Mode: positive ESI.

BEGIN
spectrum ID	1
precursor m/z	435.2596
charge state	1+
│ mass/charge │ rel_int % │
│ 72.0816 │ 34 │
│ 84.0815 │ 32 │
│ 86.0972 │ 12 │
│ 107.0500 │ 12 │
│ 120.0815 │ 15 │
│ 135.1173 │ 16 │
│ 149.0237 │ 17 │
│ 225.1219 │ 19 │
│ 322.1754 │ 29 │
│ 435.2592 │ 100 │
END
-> Low-mass fragments fit 149.0237 C8H5O3+, 135.1173 C10H15+, 120.0815 C8H10N+, 107.0500 C7H7O+, 86.0972 C5H12N+, 84.0815 C5H10N+. Often a marker: 149.0237 (phthalate), 120.0815 (phenylalanine immonium), 86.0972 (leucine or isoleucine immonium); isomers are possible. RT 592 s.

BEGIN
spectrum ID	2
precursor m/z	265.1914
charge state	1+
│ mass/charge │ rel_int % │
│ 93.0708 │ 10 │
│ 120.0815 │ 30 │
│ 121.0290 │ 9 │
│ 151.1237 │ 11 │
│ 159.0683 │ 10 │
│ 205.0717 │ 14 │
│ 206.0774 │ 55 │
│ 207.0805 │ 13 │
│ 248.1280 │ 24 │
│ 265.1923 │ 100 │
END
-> Best ion formula, uncertain: C15H25N2O2+. The call may need more than this one scan. RT 591 s.

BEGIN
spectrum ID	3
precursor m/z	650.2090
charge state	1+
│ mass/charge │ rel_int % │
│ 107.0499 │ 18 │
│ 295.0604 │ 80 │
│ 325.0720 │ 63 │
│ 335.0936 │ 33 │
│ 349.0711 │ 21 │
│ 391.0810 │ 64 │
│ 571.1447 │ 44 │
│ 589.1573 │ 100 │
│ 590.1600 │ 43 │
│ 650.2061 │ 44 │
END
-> Low-mass fragments fit 107.0499 C7H7O+. RT 590 s.

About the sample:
Source: Cyrtopodium glutiniferum
Acquired on: Q Exactive Plus
Preparation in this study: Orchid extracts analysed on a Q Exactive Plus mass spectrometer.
Study design: Extracts of the orchid Cyrtopodium glutiniferum from the Brazilian Atlantic Forest were profiled by LC-MS for bioprospecting of potentially therapeutic compounds. Runs come from two sample groups, each with three samples injected in triplicate.
Dataset: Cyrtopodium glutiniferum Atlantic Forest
